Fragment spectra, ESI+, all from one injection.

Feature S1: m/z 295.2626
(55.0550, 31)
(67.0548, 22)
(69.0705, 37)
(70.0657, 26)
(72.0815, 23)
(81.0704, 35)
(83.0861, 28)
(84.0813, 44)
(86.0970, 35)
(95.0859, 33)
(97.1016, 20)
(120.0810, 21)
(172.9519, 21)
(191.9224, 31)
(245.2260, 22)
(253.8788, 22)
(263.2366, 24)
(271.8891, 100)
Fragments with one fitting formula: 97.1016 C7H13+, 95.0859 C7H11+, 86.0970 C5H12N+, 84.0813 C5H10N+, 83.0861 C6H11+, 81.0704 C6H9+, 72.0815 C4H10N+, 70.0657 C4H8N+, 69.0705 C5H9+, 67.0548 C5H7+, 55.0550 C4H7+. Often a marker: 86.0970 (leucine or isoleucine immonium), 84.0813 (lysine or pipecolate immonium), 70.0657 (proline immonium); isomers are possible. tR 0.9 min.

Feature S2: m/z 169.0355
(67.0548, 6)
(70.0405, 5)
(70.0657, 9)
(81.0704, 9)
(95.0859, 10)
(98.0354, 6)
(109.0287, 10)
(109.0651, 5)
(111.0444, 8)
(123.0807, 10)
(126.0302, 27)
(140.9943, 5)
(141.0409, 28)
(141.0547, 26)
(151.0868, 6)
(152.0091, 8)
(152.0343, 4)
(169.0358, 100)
[M+H]+ of C5H4N4O3; best candidate, uncertain: Uric acid, O=c1[nH]c(=O)c2[nH]c(O)nc2[nH]1. tR 1.0 min.

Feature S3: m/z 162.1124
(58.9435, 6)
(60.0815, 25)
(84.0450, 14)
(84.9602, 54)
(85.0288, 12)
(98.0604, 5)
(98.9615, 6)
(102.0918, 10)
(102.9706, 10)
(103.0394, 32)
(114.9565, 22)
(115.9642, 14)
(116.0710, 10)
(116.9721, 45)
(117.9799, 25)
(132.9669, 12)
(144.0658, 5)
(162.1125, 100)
Composition C7H16NO3+; not identified further. tR 1.0 min.

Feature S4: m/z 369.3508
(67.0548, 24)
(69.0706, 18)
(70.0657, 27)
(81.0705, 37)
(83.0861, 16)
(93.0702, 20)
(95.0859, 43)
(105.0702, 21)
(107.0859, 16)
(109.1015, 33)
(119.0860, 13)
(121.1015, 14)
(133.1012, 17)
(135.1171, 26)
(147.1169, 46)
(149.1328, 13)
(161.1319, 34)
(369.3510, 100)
Fragments with one fitting formula: 149.1328 C11H17+, 147.1169 C11H15+, 135.1171 C10H15+, 133.1012 C10H13+, 121.1015 C9H13+, 119.0860 C9H11+, 109.1015 C8H13+, 107.0859 C8H11+, 105.0702 C8H9+, 95.0859 C7H11+, 93.0702 C7H9+, 83.0861 C6H11+, 81.0705 C6H9+, 70.0657 C4H8N+, 69.0706 C5H9+, 67.0548 C5H7+. Often a marker: 70.0657 (proline immonium); isomers are possible. tR 1.0 min.

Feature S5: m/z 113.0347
(57.0342, 1)
(67.0548, 2)
(68.0501, 1)
(69.0341, 1)
(70.0293, 34) = C3H4NO+ (loss of HNCO)
(70.0657, 1)
(71.0497, 1)
(85.0288, 1)
(90.0013, 2)
(95.0243, 3) = C4H3N2O+ (loss of H2O)
(95.0497, 1)
(96.0083, 21) = C4H2NO2+ (loss of NH3)
(96.0447, 1)
(99.0064, 1)
(113.0347, 100) = C4H5N2O2+ (precursor)
[M+H]+ of C4H4N2O2; best candidate, uncertain: Uracil, O=c1cc[nH]c(=O)[nH]1. Class: Diazines. Confidence 0.66. tR 1.0 min.
Ranked candidates for C4H4N2O2 [M+H]+: Uracil, O=c1cc[nH]c(=O)[nH]1: 66%; none of these: 34%

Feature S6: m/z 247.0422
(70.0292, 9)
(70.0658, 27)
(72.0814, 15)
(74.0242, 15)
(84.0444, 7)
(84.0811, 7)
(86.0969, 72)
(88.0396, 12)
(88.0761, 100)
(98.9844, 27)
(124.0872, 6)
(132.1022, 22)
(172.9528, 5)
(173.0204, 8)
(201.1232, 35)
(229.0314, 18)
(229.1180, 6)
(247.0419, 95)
Fragments with one fitting formula: 88.0396 C3H6NO2+, 84.0444 C4H6NO+. tR 1.0 min.

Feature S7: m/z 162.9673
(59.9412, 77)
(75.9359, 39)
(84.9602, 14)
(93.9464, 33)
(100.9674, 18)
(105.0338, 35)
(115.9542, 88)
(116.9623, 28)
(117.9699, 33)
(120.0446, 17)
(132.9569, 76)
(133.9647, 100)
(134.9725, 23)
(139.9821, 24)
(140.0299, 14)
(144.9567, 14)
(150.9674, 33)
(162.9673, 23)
Reads as inorganic or metal-containing ion. Confidence 0.80. tR 1.0 min.

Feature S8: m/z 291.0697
(55.0551, 4)
(60.0450, 4) = C2H6NO+
(70.0658, 12) = C4H8N+
(72.0814, 7) = C4H10N+
(84.0450, 4)
(84.0814, 10) = C5H10N+
(86.0605, 5) = C4H8NO+
(86.0970, 9)
(88.0399, 8) = C3H6NO2+
(100.0760, 3)
(120.0811, 8) = C8H10N+
(129.1020, 4)
(132.0658, 15) = C5H10NO3+
(134.9728, 3)
(159.0278, 100) = C5H4N4NaO+
(267.8828, 23)
(285.8941, 10)
(291.0701, 23) = C10H12N4NaO5+ (precursor)
[M+Na]+ of C10H12N4O5, probably Inosine, O=c1nc[nH]c2c1ncn2C1OC(CO)C(O)C1O. Class: Purine nucleosides. Confidence 0.71. tR 1.0 min.
Ranked candidates for C10H12N4O5 [M+Na]+: Inosine, O=c1nc[nH]c2c1ncn2C1OC(CO)C(O)C1O: 71%; Allopurinol riboside, OCC1OC(n2ncc3c(O)ncnc32)C(O)C1O: 4%; none of these: 25%

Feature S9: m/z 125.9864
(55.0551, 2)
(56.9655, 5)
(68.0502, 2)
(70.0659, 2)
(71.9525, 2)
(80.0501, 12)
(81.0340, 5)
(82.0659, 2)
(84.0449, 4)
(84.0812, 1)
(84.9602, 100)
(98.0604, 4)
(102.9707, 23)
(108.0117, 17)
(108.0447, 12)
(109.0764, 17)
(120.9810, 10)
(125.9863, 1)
Reads as calcium adduct ion (CaC3H4NO2+). Confidence 0.65. tR 1.0 min.

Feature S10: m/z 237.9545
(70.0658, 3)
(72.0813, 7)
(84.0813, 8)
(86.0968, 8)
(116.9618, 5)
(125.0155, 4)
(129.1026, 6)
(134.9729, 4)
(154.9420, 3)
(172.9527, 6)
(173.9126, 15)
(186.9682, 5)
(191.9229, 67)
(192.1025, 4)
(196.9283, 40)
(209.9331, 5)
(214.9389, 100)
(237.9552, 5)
Reads as inorganic or metal-containing ion. Confidence 0.80. tR 1.0 min.

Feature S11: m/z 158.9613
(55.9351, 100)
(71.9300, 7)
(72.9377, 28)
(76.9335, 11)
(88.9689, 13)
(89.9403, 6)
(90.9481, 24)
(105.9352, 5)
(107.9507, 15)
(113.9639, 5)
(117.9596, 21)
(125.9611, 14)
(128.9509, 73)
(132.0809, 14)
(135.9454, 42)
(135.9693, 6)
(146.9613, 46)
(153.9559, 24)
Reads as inorganic or metal-containing ion. Confidence 0.80. tR 1.1 min.

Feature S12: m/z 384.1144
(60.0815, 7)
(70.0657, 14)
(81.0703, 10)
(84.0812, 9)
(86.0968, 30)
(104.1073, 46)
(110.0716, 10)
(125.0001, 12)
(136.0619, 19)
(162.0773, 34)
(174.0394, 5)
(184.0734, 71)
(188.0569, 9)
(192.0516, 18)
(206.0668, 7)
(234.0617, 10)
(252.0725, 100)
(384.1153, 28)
Losses from the precursor: C5H8O4 to 252.0725. Fragments with one fitting formula: 104.1073 C5H14NO+, 86.0968 C5H12N+, 84.0812 C5H10N+, 81.0703 C6H9+, 70.0657 C4H8N+, 60.0815 C3H10N+. Often a marker: 104.1073 (choline); isomers are possible. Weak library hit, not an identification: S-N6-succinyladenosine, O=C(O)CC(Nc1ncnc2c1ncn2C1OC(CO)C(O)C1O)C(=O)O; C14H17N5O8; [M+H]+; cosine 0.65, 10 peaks. tR 1.1 min.

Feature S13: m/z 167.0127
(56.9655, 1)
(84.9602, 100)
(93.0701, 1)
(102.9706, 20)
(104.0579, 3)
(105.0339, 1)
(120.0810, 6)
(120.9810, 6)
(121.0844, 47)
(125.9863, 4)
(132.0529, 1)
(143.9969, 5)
Reads as inorganic or metal-containing ion. This scan alone may not settle the call. Confidence 0.78. tR 1.1 min.

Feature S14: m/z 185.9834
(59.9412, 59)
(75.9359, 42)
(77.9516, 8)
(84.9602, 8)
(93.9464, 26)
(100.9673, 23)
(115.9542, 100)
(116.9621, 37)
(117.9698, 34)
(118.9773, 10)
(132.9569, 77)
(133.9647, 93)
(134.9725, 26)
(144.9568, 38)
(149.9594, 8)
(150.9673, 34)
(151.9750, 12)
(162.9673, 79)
Reads as inorganic or metal-containing ion. Confidence 0.80. tR 1.1 min.

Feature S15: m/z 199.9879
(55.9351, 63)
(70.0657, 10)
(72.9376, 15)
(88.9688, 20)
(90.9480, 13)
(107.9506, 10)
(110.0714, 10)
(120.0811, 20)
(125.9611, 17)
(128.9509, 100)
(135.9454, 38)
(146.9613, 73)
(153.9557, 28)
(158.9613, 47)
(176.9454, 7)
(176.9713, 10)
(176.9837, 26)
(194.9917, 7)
Reads as inorganic or metal-containing ion. Confidence 0.80. tR 1.1 min.

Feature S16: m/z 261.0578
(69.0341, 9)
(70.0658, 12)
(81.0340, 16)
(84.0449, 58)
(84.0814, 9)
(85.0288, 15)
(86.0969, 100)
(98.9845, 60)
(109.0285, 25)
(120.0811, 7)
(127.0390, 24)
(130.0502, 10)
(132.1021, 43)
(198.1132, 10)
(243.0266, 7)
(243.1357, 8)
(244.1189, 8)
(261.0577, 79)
Fragments with one fitting formula: 130.0502 C5H8NO3+, 85.0288 C4H5O2+, 81.0340 C5H5O+, 69.0341 C4H5O+. tR 1.1 min.

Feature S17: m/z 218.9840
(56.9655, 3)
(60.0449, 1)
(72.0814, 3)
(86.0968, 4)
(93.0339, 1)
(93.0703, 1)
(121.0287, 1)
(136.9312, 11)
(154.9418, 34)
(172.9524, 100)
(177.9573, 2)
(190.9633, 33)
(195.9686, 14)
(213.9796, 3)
Reads as inorganic or metal-containing ion. Confidence 0.80. tR 1.1 min.

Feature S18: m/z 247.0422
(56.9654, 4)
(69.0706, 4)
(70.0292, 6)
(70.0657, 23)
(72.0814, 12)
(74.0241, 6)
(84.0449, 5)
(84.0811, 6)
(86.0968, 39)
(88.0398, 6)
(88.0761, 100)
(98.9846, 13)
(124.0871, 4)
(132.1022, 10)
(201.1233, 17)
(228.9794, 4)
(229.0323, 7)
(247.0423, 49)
Tentative composition C8H8N4NaO4+. This ion alone may not settle the call. Much of the strong signal is not assigned to this ion. tR 1.2 min.

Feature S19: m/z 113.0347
(57.0342, 1)
(67.0548, 2)
(68.0501, 1)
(69.0341, 1)
(70.0293, 33) = C3H4NO+ (loss of HNCO)
(70.0657, 1)
(71.0497, 1)
(85.0653, 1)
(90.0011, 2)
(95.0243, 3) = C4H3N2O+ (loss of H2O)
(95.0495, 1)
(96.0083, 21) = C4H2NO2+ (loss of NH3)
(96.0448, 1)
(99.0062, 2)
(113.0347, 100) = C4H5N2O2+ (precursor)
[M+H]+ of C4H4N2O2; best candidate, uncertain: Uracil, O=c1cc[nH]c(=O)[nH]1. Class: Diazines. Confidence 0.66. tR 1.2 min.
Ranked candidates for C4H4N2O2 [M+H]+: Uracil, O=c1cc[nH]c(=O)[nH]1: 66%; none of these: 34%

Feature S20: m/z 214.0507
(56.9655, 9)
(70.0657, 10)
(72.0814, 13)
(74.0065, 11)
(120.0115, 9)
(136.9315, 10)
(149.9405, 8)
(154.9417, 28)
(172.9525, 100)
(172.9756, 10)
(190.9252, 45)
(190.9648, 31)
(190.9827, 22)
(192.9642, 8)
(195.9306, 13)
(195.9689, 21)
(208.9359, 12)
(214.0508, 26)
Composition C7H13NNaO3S+; not identified further. This ion alone may not settle the call. Much of the strong signal is not assigned to this ion. tR 1.2 min.

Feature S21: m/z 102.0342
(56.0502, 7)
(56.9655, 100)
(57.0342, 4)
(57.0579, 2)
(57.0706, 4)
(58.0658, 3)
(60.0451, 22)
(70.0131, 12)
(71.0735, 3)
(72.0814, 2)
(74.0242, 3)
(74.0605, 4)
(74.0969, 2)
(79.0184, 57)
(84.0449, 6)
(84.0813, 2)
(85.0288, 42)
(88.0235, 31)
Unknown. tR 1.2 min.

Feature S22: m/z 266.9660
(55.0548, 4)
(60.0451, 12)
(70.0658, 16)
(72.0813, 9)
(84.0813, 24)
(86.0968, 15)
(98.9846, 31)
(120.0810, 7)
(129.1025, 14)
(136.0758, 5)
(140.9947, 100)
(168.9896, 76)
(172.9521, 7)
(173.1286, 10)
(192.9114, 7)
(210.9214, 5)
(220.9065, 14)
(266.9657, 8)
Losses from the precursor: H3PO4 to 168.9896. Fragments with one fitting formula: 60.0451 C2H6NO+. tR 1.2 min.

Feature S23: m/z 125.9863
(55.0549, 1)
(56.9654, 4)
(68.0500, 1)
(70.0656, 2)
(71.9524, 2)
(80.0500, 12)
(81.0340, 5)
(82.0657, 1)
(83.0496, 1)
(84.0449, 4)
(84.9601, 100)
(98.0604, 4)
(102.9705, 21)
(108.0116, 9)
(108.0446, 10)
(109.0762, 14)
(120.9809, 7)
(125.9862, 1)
Reads as calcium adduct ion (CaC3H4NO2+). Confidence 0.65. tR 1.2 min.

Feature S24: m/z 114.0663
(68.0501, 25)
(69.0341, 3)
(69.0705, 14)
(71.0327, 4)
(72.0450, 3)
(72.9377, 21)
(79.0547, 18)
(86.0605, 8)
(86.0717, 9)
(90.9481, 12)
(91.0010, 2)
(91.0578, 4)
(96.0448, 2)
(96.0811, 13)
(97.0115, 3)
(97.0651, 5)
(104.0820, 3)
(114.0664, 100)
Composition C4H8N3O+; not identified further. tR 1.2 min.

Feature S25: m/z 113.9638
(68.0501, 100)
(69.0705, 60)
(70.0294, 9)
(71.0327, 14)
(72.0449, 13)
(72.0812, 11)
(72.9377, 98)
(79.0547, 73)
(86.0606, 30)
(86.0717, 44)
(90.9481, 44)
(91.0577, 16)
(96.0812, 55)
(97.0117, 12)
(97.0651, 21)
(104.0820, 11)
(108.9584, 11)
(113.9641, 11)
Reads as iron adduct ion (FeC2H4NO+). Confidence 0.97. tR 1.2 min.

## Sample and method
Species: Golden Syrian hamster
Mass spectrometer: Q Exactive Plus
Treatment: antibiotics
Material: spleen
Method: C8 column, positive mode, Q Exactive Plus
Health: infected with Leishmania donovani
Project: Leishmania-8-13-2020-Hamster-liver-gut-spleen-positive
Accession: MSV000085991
